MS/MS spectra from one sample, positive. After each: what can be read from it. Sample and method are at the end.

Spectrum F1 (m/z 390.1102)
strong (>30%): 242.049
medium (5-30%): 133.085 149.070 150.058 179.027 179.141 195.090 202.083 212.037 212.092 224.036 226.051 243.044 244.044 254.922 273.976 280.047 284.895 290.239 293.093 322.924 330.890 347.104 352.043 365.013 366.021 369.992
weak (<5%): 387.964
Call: Likely COC(=O)c1cnc(CS(=O)c2nc3ccc(OC)cc3[nH]2)c(C)c1OC (C18H19N3O5S, [M+H]+). It comes off at 3.1 min.
Candidates for C18H19N3O5S [M+H]+, with the chance of each: COC(=O)c1cnc(CS(=O)c2nc3ccc(OC)cc3[nH]2)c(C)c1OC, p=0.73; none of these, p=0.27

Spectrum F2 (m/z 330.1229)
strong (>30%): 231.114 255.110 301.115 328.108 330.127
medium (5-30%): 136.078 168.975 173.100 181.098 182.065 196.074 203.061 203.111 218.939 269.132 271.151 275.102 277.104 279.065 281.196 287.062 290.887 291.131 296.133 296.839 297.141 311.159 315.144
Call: Mass differences fit H2S to 296.133. No formula scored well. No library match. It comes off at 2.9 min.

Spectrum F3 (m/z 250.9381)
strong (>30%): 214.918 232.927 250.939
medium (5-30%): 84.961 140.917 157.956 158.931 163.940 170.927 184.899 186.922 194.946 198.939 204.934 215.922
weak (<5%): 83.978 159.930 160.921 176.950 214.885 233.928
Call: Likely inorganic or metal-containing ion. It comes off at 0.2 min.

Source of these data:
Organism or sample type: Homo sapiens
MS platform: maXis
Preparation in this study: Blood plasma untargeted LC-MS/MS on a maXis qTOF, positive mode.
This injection: material: blood plasma; treatment: probe drugs (omeprazole, dextromethorphan, caffeine, midazolam); clinical group: before antibiotics; method: LC-MS/MS positive mode maXis; time: 240 min after dosing
Title: INN - Drug Metabolism Blood
Tags: blood, human, mass spectrometry, metabolomics, untargeted, drug metabolism
